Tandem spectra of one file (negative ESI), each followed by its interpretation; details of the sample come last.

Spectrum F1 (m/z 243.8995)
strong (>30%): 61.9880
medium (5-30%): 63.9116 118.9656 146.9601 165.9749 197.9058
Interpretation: Likely inorganic or metal-containing ion. A better scan would help confirm this. RT 210 s. Collision energy 35.

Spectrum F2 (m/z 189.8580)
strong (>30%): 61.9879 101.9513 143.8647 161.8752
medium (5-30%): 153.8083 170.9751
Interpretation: Likely inorganic or metal-containing ion. A better scan would help confirm this. RT 210 s. Collision energy 35.

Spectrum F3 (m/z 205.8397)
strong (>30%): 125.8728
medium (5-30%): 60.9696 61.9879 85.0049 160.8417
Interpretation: Likely inorganic or metal-containing ion. A better scan would help confirm this. RT 209 s. Collision energy 35.

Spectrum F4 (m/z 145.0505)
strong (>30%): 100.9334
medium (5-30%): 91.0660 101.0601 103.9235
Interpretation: Tentative composition C6H9O4-. Much of the strong signal is not assigned to this ion. The spectrum may be mixed. RT 210 s. Collision energy 35.

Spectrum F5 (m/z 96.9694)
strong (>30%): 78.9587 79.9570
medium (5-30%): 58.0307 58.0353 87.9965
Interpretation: Likely inorganic or metal-containing ion. The spectrum may be mixed. RT 210 s. Collision energy 35.

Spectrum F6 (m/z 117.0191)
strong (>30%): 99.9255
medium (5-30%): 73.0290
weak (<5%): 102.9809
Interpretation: Tentative composition C4H5O4-. A better scan would help confirm this. Much of the strong signal is not assigned to this ion. The spectrum may be mixed. RT 210 s. Collision energy 35.

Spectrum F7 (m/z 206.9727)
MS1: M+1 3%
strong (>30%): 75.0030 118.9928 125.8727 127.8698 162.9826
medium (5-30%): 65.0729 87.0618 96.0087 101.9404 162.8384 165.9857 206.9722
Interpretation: Likely inorganic or metal-containing ion. RT 209 s. Collision energy 35.

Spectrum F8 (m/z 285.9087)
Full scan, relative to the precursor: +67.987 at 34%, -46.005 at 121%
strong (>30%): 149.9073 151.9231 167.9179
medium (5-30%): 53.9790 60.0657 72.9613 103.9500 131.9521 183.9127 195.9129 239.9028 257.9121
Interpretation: Likely inorganic or metal-containing ion. RT 209 s. Collision energy 35.

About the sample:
Source: Vibrio cholerae
Mass spectrometer: Thermo Fusion Orbitrap
Material: bacterial cells
Method: rp neg
Strain: N16961 background
Sample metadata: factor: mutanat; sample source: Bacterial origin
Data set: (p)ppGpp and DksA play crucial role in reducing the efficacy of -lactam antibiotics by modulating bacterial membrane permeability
